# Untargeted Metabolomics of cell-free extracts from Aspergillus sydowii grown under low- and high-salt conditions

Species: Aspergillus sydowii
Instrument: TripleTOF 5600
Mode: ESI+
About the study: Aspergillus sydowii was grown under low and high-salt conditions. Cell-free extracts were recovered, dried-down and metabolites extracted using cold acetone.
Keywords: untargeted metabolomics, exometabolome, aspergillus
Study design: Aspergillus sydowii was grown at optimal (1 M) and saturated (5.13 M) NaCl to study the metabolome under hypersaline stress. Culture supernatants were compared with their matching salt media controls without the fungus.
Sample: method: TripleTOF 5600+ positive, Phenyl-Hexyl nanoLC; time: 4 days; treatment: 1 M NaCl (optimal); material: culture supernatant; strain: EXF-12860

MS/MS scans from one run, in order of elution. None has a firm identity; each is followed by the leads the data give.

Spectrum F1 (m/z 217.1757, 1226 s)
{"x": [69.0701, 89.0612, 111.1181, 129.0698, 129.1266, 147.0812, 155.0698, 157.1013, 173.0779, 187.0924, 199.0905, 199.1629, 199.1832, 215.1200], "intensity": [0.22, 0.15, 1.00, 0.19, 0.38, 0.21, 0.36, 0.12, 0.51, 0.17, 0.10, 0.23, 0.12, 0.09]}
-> Low-mass fragments fit 111.1181 C8H15+, 69.0701 C5H9+. No formula scored well. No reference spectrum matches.

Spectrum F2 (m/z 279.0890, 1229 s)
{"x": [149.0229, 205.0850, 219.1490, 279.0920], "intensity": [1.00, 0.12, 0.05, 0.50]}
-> Ranked ion formulas (unconfirmed): C14H16ClN2O2+ (67% of fragment height); C14H15O6+ (60% of fragment height). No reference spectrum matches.

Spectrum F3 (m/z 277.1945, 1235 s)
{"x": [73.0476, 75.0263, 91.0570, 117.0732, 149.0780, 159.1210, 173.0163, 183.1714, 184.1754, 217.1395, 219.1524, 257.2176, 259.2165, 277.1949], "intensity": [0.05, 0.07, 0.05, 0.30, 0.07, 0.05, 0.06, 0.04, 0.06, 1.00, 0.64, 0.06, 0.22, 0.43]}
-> Ranked ion formulas (unconfirmed): C13H29N2O2S+ (58% of fragment height). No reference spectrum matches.

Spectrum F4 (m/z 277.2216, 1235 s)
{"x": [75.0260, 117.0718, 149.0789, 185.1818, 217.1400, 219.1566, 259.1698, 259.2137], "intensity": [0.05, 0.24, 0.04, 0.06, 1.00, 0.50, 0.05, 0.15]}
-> Losses from the precursor: H2O to 259.2137. Ranked ion formulas (unconfirmed): C12H29N4O3+ (61% of fragment height). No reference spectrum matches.

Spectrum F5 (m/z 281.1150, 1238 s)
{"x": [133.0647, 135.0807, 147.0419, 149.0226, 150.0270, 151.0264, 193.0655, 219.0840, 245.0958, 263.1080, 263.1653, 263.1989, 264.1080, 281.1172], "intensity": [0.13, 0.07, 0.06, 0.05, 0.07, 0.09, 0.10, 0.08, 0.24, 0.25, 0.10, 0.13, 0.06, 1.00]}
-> Losses from the precursor: 2 H2O to 245.0958. Ranked ion formulas (unconfirmed): C10H21N2O5S+ (56% of fragment height). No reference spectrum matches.

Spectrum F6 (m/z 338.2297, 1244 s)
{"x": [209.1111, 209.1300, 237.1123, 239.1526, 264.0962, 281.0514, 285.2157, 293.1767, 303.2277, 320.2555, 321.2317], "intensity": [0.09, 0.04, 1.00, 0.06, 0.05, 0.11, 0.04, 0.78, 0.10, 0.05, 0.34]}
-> Ranked ion formulas (unconfirmed): C19H32NO4+ (51% of fragment height). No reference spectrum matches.

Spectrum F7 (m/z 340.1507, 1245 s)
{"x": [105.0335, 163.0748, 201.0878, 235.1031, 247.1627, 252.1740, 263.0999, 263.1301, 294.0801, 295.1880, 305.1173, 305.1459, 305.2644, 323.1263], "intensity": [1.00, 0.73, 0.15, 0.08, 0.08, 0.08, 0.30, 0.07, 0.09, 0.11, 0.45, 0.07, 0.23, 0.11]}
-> Losses from the precursor: NH3 to 323.1263. Ranked ion formulas (unconfirmed): C13H27NO7P+ (67% of fragment height). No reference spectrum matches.

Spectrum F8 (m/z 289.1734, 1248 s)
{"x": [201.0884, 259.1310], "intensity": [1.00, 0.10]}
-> Ranked ion formulas (unconfirmed): C13H25N2O5+ (75% of fragment height). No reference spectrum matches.

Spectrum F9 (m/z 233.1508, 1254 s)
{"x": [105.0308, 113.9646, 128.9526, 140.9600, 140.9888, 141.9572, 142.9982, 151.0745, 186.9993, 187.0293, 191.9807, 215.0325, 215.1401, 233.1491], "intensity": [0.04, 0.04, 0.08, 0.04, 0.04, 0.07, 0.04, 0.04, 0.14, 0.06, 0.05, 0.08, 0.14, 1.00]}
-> Losses from the precursor: H2O to 215.1401. No formula scored well. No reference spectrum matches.

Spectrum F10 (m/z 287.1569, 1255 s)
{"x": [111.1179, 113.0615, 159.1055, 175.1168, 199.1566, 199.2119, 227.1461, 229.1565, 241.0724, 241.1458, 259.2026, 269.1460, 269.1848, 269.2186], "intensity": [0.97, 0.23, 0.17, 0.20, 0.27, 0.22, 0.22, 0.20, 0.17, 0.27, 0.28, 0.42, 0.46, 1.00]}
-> Losses from the precursor: H2O to 269.1460. Low-mass fragments fit 113.0615 C6H9O2+. No formula scored well. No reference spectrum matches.

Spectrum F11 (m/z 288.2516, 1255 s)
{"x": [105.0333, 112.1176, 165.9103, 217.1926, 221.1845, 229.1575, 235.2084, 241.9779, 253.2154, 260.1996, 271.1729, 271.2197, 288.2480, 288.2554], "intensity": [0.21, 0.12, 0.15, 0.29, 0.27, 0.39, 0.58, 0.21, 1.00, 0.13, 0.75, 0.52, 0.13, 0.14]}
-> Best ion formula, uncertain: C16H34NO3+.

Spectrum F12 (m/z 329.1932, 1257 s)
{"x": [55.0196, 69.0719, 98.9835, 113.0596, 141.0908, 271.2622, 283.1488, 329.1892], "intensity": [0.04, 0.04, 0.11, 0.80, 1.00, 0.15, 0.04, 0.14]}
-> Best ion formula, uncertain: C17H29O6+. This ion alone may not settle the call.
Peaks:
- m/z 55.0196 C3H3O+
- m/z 69.0719 C5H9+
- m/z 113.0596 C6H9O2+
- m/z 141.0908 C8H13O2+

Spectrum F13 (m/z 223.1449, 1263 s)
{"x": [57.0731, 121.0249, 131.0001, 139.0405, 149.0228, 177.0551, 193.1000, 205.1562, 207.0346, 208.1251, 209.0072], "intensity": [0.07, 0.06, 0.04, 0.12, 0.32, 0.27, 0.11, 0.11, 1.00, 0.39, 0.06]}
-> Reads as siloxane background ion. This scan alone may not settle the call.

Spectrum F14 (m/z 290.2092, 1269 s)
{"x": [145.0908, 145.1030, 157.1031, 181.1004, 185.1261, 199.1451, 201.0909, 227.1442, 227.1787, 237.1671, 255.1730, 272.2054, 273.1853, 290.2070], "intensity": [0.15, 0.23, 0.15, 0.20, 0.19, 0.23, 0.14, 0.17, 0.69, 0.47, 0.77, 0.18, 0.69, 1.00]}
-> Losses from the precursor: NH3 to 273.1853, H2O + NH3 to 255.1730, C3H9NO2 to 199.1451. Ranked ion formulas (unconfirmed): C18H28NO2+ (44% of fragment height). Assuming C18H28NO2+: peaks explained: 273.1853 C18H25O2+, 255.1730 C18H23O+, 227.1787 C17H23+, 227.1442 C16H19O+, 157.1031 C12H13+, 145.1030 C11H13+. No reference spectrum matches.

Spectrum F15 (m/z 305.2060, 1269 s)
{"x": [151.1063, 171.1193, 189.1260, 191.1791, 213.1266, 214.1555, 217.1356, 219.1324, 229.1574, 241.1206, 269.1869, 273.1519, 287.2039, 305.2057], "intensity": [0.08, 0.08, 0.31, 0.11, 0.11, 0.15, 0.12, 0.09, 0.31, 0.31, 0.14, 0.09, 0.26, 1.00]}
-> Losses from the precursor: 2 H2O to 269.1869. Low-mass fragments fit 151.1063 C5H15N2O3+. No formula scored well. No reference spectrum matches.

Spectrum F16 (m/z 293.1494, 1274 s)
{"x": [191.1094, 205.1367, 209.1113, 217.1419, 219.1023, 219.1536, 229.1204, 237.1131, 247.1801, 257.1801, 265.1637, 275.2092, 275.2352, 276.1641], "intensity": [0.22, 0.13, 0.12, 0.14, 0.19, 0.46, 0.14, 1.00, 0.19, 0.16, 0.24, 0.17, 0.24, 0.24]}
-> Ranked ion formulas (unconfirmed): C12H25N2O4S+ (65% of fragment height). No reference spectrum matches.

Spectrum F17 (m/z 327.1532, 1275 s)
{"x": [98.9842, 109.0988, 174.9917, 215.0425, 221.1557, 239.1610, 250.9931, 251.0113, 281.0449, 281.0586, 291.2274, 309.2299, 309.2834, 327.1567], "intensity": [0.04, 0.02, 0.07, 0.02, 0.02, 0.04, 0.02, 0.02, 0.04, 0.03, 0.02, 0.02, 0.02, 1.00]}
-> Best ion formula, uncertain: C18H24NaO4+. This ion alone may not settle the call.

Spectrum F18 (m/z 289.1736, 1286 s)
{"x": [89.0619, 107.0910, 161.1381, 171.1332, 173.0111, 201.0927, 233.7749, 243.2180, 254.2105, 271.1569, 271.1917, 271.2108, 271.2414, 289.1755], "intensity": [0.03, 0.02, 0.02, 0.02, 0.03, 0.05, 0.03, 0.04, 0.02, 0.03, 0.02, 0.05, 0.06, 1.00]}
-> No formula scored well. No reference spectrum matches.

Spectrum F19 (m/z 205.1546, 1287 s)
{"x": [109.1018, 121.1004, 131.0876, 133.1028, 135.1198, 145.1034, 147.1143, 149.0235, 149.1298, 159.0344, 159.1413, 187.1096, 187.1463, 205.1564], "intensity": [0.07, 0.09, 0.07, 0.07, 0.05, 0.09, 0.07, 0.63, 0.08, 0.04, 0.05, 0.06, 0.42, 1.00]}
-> Low-mass fragments fit 109.1018 C8H13+. No formula scored well. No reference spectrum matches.

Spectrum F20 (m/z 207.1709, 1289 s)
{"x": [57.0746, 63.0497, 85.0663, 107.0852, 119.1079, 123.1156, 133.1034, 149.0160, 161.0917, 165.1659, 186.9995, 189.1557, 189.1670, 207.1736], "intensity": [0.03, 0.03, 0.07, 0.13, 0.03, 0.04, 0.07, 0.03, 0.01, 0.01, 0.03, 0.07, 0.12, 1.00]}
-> Low-mass fragments fit 119.1079 C6H15O2+. No formula scored well. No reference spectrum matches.

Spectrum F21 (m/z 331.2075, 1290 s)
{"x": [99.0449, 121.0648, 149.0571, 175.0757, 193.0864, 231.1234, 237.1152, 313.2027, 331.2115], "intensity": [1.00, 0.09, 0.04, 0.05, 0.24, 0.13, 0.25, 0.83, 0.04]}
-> Ranked ion formulas (unconfirmed): C17H31O6+ (67% of fragment height). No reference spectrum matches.

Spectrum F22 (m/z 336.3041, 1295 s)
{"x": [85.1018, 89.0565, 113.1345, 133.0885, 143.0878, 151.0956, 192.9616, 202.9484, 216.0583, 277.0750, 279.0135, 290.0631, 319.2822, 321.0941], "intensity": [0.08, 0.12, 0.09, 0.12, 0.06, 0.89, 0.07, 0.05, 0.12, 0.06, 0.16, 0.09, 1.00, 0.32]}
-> Low-mass fragments fit 113.1345 C8H17+, 85.1018 C6H13+. No formula scored well. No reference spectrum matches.

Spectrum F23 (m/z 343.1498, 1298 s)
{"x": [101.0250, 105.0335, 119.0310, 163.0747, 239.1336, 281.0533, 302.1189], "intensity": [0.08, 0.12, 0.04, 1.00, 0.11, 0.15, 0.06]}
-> Tentatively Di(propylene glycol) dibenzoate, CC(COCC(C)OC(=O)c1ccccc1)OC(=O)c1ccccc1 (C20H22O5, [M+H]+). This scan alone may not settle the call.
Possible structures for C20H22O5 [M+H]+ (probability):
- 58% Di(propylene glycol) dibenzoate, CC(COCC(C)OC(=O)c1ccccc1)OC(=O)c1ccccc1
- 7% 2-(2-benzoyloxypropoxy)propyl benzoate, CC(COC(=O)c1ccccc1)OCC(C)OC(=O)c1ccccc1
- 6% 3-(3-benzoyloxypropoxy)propyl benzoate, O=C(OCCCOCCCOC(=O)c1ccccc1)c1ccccc1
- 6% 2-(1-benzoyloxypropan-2-yloxy)propyl benzoate, CC(COC(=O)c1ccccc1)OC(C)COC(=O)c1ccccc1
- 23% none of these
Peaks:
- m/z 101.0250 C4H5O3+
- m/z 105.0335 C7H5O+
- m/z 163.0747 C10H11O2+

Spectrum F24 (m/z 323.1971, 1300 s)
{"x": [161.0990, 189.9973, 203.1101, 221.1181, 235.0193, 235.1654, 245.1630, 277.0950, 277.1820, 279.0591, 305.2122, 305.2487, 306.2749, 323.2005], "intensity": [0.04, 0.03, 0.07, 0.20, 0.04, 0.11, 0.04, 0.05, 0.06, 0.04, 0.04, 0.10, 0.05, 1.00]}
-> Best ion formula, uncertain: C20H28NaO2+. This ion alone may not settle the call.

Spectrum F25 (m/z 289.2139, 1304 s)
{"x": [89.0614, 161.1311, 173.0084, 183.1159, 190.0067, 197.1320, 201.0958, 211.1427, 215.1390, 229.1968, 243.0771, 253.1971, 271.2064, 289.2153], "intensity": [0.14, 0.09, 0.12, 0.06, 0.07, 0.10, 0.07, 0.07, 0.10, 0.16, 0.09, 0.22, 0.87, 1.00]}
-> Ion C19H29O2+, likely [M+H]+ of C19H28O2; structure open.
Possible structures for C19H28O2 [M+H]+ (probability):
- 10% Dehydroepiandrosterone, CC12CCC3C(CC=C4CC(O)CCC43C)C1CCC2=O
- 5% 18-Methyl-19-nortestosterone, CCC12CCC3C4CCC(=O)C=C4CCC3C1CCC2O
- 4% 6-(4-octylphenyl)oxan-2-one, CCCCCCCCc1ccc(C2CCCC(=O)O2)cc1
- 81% none of these
Peaks:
- m/z 161.1311 C12H17+
- m/z 229.1968 C17H25+
- m/z 253.1971 C19H25+
- m/z 271.2064 C19H27O+
- m/z 289.2153 precursor

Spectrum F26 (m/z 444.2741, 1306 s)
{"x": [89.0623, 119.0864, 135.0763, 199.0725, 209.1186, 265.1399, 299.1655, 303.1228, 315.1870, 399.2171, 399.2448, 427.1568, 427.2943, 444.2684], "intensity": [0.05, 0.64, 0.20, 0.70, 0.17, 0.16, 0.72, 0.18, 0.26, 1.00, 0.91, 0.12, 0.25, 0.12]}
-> Losses from the precursor: C2H7N to 399.2171. No formula scored well. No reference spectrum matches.

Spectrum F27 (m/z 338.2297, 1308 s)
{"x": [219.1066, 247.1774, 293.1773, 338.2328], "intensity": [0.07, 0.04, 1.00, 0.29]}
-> Best ion formula, uncertain: C19H32NO4+. This scan alone may not settle the call.
Peaks:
- m/z 293.1773 C17H25O4+
- m/z 338.2328 precursor

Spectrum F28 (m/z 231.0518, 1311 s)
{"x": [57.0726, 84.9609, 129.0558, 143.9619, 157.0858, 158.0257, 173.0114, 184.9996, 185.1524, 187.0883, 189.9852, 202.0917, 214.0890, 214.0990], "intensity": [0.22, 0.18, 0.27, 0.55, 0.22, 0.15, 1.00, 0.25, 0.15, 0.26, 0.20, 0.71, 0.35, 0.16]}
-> No formula scored well. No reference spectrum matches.

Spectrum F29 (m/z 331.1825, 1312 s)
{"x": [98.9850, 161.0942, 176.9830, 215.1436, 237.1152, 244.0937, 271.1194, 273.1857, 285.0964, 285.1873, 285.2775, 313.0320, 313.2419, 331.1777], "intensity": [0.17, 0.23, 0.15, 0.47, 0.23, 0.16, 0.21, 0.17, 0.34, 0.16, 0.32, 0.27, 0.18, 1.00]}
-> No formula scored well. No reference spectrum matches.
